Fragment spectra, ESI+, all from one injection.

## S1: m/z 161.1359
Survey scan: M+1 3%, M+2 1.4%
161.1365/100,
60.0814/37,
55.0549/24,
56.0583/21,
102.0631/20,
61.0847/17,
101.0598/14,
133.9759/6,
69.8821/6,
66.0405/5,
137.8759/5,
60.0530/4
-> Ion formula C8H18NO2+; adduct and structure open. The selected precursor is its M+1 isotope peak. Observed at 13.0 min.

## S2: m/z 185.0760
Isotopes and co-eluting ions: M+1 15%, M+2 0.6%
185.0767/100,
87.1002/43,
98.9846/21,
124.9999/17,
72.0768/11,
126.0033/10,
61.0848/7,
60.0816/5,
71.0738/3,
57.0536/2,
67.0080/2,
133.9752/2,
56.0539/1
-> Ion formula C5H15NO4P+; adduct and structure open. The selected precursor is its M+1 isotope peak. Observed at 13.6 min.

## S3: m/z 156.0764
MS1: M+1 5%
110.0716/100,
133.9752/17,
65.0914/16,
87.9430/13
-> Ion C6H10N3O2+, likely [M+H]+ of C6H9N3O2; structure open. Confidence 0.77. Observed at 13.6 min.
Peak formulas, by exact mass: 110.0716 C5H8N3+ (CH2O2 lost)
Chance of each structure for C6H9N3O2 [M+H]+: histidine, NC(Cc1c[nH]cn1)C(=O)O: 0.38; Cc1ncc(N)n1CC(=O)O (in silico): 0.06; 3-(1-Pyrazolyl)-alanine, NC(Cn1cccn1)C(=O)O: 0.03; something else: 0.53

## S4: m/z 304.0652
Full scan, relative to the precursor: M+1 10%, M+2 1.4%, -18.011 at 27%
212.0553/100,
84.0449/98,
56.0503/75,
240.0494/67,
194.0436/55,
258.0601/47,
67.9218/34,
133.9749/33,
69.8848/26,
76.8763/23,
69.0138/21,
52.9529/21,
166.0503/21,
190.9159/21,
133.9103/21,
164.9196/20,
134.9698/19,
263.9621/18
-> Ion formula probably C11H14NO9+. Confidence 0.74. Observed at 15.7 min.
Peak formulas, by exact mass: 56.0503 C3H6N+; 84.0449 C4H6NO+; 166.0503 C8H8NO3+; 212.0553 C9H10NO5+ (C2H4O4 lost); 240.0494 C10H10NO6+ (CH2O2 + H2O lost); 258.0601 C10H12NO7+ (CH2O2 lost)

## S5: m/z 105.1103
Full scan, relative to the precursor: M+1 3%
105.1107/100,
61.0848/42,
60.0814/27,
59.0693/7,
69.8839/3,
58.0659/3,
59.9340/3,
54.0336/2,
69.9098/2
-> Ion formula probably C5H14NO+. The selected precursor is its M+1 isotope peak. Observed at 17.9 min.

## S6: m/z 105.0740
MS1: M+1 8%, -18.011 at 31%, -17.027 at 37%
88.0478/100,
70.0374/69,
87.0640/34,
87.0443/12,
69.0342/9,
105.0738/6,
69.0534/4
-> Neutral losses: NH3 to 88.0478, H2O to 87.0640, H2O + NH3 to 70.0374. Observed at 13.2 min.

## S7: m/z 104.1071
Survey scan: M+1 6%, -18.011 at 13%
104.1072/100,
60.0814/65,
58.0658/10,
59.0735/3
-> [M]+ of C5H14NO; a weak lead is Choline, C[N+](C)(C)CCO or something close to it. Confidence 0.62. Observed at 19.1 min.
Peak formulas, by exact mass: 58.0658 C3H8N+ (C2H6O lost); 60.0814 C3H10N+ (C2H4O lost); 104.1072 precursor
Chance of each structure for C5H14NO [M]+: Choline, C[N+](C)(C)CCO: 0.47; something else: 0.53

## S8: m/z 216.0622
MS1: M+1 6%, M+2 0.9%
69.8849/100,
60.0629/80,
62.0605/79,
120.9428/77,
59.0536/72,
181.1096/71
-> Ion formula probably C5H15NO6P+. A better scan would help confirm this. Much of the strong signal is not assigned to this ion. Observed at 12.9 min.

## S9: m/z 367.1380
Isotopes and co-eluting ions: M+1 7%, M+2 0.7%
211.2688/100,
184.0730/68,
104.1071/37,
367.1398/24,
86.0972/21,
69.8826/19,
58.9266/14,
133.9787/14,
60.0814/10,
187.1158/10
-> Ion formula C10H29N2O8P2+; adduct and structure open. This ion alone may not settle the call. Confidence 0.98. Observed at 13.6 min.
Peak formulas, by exact mass: 60.0814 C3H10N+; 86.0972 C5H12N+; 104.1071 C5H14NO+; 184.0730 C5H15NO4P+; 367.1398 precursor

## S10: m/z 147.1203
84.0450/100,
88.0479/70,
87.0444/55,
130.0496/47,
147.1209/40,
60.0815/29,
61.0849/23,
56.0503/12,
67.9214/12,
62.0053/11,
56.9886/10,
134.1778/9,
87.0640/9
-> Neutral losses: C3H9N to 88.0479. The spectrum may be mixed. Observed at 12.7 min.

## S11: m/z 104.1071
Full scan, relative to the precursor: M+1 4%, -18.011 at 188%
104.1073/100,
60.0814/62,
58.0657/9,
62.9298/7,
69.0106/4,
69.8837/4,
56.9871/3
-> [M]+ of C5H14NO; a weak lead is Choline, C[N+](C)(C)CCO or something close to it. Confidence 0.61. Observed at 20.4 min.
Peak formulas, by exact mass: 58.0657 C3H8N+ (C2H6O lost); 60.0814 C3H10N+ (C2H4O lost); 104.1073 precursor
Chance of each structure for C5H14NO [M]+: Choline, C[N+](C)(C)CCO: 0.46; something else: 0.54

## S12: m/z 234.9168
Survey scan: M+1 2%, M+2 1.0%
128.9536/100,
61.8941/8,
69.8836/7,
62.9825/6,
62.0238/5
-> Reads as inorganic or metal-containing ion. Confidence 0.80. Observed at 21.9 min.

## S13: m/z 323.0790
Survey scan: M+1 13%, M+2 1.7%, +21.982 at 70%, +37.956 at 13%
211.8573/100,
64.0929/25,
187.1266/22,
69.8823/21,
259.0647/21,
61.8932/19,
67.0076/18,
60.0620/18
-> Ion formula C11H16NO10+; adduct and structure open. The selected precursor is its M+1 isotope peak. Observed at 15.7 min.

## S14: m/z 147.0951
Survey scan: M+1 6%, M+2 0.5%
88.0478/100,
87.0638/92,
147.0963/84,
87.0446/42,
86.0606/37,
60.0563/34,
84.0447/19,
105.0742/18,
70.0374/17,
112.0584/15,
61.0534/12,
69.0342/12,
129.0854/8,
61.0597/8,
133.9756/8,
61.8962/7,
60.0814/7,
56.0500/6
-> Neutral losses: H2O + NH3 to 112.0584. Observed at 12.8 min.

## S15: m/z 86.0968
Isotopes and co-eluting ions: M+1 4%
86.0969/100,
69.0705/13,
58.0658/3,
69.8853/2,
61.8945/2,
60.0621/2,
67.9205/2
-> Ion formula probably C5H12N+. Confidence 0.77. Observed at 19.1 min.
Peak formulas, by exact mass: 58.0658 C3H8N+ (C2H4 lost); 69.0705 C5H9+ (NH3 lost); 86.0969 precursor
Chance of each structure for C5H11N [M+H]+: Piperidine, C1CCNCC1: 0.12; 3-methylbut-3-en-2-amine, C=C(C)C(C)N: 0.06; 3-methylbut-1-en-1-amine, CC(C)C=CN: 0.05; 3-methylbutan-2-imine, CC(=N)C(C)C: 0.04; Cyclopentylamine, NC1CCCC1: 0.03; something else: 0.70

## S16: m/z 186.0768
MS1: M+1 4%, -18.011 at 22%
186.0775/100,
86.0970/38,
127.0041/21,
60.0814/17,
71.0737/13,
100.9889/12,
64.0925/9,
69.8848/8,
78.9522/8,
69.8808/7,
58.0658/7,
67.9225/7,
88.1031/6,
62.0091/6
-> Neutral losses: C3H9N to 127.0041. Observed at 13.7 min.

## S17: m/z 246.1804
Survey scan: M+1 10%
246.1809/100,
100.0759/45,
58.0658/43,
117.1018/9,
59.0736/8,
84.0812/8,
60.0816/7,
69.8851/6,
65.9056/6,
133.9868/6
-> [M]+ of C11H24N3O3; best candidate, uncertain: C[N+](C)(C)CC(=O)NCCCCC(N)C(=O)O. Confidence 0.60. Observed at 23.2 min.
Peak formulas, by exact mass: 58.0658 C3H8N+; 60.0816 C3H10N+; 84.0812 C5H10N+; 100.0759 C5H10NO+; 117.1018 C5H13N2O+; 246.1809 precursor
Chance of each structure for C11H24N3O3 [M]+: C[N+](C)(C)CC(=O)NCCCCC(N)C(=O)O: 0.60; C[N+](C)(C)CC(=O)NC(CCCCN)C(=O)O (in silico): 0.05; something else: 0.35

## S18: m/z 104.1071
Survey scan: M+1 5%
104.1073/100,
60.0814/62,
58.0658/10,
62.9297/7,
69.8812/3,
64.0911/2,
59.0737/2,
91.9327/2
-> [M]+ of C5H14NO; a weak lead is Choline, C[N+](C)(C)CCO or something close to it. Confidence 0.61. Observed at 17.8 min.
Peak formulas, by exact mass: 58.0658 C3H8N+ (C2H6O lost); 60.0814 C3H10N+ (C2H4O lost); 104.1073 precursor
Chance of each structure for C5H14NO [M]+: Choline, C[N+](C)(C)CCO: 0.46; something else: 0.54

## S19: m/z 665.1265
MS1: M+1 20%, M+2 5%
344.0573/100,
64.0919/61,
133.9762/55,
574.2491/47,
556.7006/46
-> Ion formula C22H30N2NaO20+; adduct and structure open. This ion alone may not settle the call. Much of the strong signal is not assigned to this ion. Observed at 15.7 min.

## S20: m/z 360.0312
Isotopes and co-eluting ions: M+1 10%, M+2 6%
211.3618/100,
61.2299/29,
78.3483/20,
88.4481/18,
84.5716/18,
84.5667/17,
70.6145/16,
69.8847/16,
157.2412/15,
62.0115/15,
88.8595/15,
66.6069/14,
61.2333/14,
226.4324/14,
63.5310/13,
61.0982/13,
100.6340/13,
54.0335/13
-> Ion formula C11H15KNO10+; adduct and structure open. This ion alone may not settle the call. Much of the strong signal is not assigned to this ion. Observed at 15.6 min.

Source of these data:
Sample origin: Mus musculus
MS platform: Thermo Q Exactive Orbitrap
Study design: Mouse pups with oxygen-induced retinopathy were given L-serine or vehicle by intraperitoneal injection from postnatal day 12 to 16. Retinas were collected at postnatal day 17 for metabolomics to test how serine supplementation changes retinal metabolism.
Time: postnatal day 17
Material: retina
Treatment: vehicle (PBS)
Health: oxygen-induced retinopathy
Strain: C57BL/6J
Study: Exogenous L-serine supply protects against retinopathy of prematurity in a murine model
